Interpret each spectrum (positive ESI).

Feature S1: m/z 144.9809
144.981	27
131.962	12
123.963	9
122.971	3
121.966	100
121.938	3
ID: Likely inorganic or metal-containing ion. tR 10.3 min.

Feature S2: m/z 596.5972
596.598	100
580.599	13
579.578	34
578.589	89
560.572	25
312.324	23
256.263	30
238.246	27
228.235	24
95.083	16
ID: Likely the lipid Cer 38:0;O2 (C38H77NO3, [M+H]+). tR 9.7 min.

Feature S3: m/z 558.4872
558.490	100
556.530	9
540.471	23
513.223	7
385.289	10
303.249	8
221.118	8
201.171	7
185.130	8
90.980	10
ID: Tentative composition C36H64NO3+. tR 10.2 min.

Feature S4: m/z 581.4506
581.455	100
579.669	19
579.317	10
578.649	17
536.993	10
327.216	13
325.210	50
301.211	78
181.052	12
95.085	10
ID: Tentative composition C36H62NaO4+. A better scan would help confirm this. tR 10.1 min.

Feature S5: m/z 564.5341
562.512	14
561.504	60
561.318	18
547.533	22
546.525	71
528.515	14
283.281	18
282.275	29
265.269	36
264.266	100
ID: Composition C36H70NO3+; not identified further. A better scan would help confirm this. Much of the strong signal is not assigned to this ion. tR 9.8 min.

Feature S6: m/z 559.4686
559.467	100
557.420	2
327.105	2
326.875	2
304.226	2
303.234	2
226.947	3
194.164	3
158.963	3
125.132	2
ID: Tentative composition C36H63O4+. A better scan would help confirm this. tR 10.1 min.

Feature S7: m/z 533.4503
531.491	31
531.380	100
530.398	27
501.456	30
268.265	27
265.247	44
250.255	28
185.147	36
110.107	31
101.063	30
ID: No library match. Formula: undetermined. tR 10.0 min.

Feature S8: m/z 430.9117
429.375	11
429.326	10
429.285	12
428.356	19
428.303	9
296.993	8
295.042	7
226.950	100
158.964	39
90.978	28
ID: Likely inorganic or metal-containing ion. A better scan would help confirm this. tR 10.2 min.

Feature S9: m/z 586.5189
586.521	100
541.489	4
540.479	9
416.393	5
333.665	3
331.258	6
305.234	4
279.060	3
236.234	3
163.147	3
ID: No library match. Formula: undetermined. Small ions: 163.147 C12H19+. tR 9.8 min.

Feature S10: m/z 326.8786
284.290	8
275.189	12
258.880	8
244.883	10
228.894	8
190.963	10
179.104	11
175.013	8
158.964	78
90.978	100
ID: Likely inorganic or metal-containing ion. tR 10.2 min.

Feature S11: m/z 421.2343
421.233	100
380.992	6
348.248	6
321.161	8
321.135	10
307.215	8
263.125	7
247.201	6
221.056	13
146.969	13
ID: Tentative composition C18H39NaO7P+. tR 10.4 min.

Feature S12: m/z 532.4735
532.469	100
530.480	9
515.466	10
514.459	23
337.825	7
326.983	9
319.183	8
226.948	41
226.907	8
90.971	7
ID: Tentative composition C34H62NO3+. tR 10.2 min.

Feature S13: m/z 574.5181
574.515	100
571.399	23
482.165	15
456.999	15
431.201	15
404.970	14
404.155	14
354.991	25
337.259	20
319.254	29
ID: Composition C35H69NNaO3+; not identified further. This ion alone may not settle the call. tR 10.1 min.

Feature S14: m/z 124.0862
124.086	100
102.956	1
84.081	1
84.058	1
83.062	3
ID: Tentative composition C6H10N3+. tR 10.2 min.

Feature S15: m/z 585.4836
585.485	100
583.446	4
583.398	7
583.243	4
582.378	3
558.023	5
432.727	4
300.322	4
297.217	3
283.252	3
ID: Tentative composition C36H66NaO4+. A better scan would help confirm this. tR 10.0 min.

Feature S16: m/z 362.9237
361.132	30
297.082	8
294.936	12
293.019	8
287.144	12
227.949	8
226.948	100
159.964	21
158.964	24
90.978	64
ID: Likely inorganic or metal-containing ion. tR 10.2 min.

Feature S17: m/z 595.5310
593.475	10
577.512	43
341.265	11 = C20H37O4+
340.290	28
339.289	62 = C21H39O3+
339.227	17
314.280	21
313.272	100 = C19H37O3+
300.027	8
265.255	10
ID: Likely formula C37H70O5 ([M+H]+, ion C37H71O5+). tR 9.9 min.

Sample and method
Sample origin: Homo sapiens
MS platform: impact
Extract: ethanol-water (9:1)
Material: feces
Method: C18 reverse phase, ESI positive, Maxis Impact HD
Time: day 18
Clinical group: healthy
Title: Malawi Legume Study
